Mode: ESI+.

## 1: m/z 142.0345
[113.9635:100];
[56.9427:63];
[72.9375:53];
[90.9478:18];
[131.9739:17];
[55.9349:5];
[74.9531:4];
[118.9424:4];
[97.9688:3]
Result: Likely inorganic or metal-containing ion. Estimated probability 0.80. Elutes at 20 s.

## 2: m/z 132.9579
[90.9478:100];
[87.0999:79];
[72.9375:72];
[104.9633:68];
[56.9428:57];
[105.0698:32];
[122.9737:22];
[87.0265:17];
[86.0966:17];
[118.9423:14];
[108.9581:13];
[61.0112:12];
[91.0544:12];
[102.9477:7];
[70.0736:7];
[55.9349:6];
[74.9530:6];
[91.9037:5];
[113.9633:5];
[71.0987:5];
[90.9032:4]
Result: Losses from the precursor: CO to 104.9633, C2H2O to 90.9478, C2H4O2 to 72.9375. Elutes at 20 s.

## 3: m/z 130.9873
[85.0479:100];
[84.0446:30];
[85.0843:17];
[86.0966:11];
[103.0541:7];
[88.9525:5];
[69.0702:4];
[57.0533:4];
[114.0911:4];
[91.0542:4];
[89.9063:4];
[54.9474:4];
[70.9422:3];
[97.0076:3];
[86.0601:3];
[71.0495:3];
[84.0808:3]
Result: Unassigned. Elutes at 20 s.

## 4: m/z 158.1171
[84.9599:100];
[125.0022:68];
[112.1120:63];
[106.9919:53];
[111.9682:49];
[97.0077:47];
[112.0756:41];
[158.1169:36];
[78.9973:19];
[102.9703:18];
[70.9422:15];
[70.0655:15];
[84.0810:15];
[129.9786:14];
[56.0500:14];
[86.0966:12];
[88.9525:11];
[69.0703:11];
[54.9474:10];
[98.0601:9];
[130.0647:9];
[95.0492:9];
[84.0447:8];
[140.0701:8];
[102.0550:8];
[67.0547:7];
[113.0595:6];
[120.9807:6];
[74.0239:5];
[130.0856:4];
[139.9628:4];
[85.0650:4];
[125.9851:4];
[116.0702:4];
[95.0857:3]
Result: Ion formula C8H16NO2+; adduct and structure open. Some main peaks are unassigned, so the spectrum may be mixed. Elutes at 18 s.

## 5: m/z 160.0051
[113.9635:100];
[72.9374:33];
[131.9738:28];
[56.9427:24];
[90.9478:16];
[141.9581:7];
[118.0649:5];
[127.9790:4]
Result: Losses from the precursor: C2H4 to 131.9738, C2H6O to 113.9635. Elutes at 19 s.

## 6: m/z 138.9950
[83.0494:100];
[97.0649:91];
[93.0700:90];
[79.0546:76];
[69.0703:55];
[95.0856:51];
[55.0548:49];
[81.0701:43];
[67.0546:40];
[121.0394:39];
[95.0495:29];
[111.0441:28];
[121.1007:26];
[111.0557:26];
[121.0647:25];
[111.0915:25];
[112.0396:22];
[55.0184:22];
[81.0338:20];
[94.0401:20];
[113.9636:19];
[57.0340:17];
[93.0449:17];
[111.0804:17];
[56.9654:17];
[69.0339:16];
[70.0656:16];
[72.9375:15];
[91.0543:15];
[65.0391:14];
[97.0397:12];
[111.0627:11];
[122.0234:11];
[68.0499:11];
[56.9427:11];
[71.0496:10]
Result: No annotation. Elutes at 19 s.

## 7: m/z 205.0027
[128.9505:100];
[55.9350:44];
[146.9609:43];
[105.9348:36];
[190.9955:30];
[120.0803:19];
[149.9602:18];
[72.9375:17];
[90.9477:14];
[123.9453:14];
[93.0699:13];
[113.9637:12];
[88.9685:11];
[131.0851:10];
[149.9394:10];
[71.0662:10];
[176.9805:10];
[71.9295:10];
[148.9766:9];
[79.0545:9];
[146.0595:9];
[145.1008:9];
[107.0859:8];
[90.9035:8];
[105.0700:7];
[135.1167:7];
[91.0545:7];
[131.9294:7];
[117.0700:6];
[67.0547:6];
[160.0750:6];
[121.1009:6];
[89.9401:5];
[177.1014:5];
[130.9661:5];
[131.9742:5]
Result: Likely inorganic or metal-containing ion. Estimated probability 0.80. Elutes at 20 s.

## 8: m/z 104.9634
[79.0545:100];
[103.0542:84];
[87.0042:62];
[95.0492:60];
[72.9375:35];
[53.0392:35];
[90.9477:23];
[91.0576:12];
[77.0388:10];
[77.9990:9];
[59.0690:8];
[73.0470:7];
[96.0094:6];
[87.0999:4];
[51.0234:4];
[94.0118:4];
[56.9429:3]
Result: Probably not a sample metabolite as such: iron adduct ion, FeCH5O2+. Estimated probability 0.97. Elutes at 18 s.

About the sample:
Mass spectrometer: Q Exactive Plus
Preparation in this study: Standard at 10 uM in 100% LC-MS-grade methanol, run on a C8 column, Q Exactive Plus.
Run details: method: C8 column, Q Exactive Plus; material: octadecenamide; run type: standard; extract: 100% LC-MS-grade methanol; dose: 10 uM
Dataset: Wildling Project Octadecenamide Standard
Keywords: Microbiome, Diet
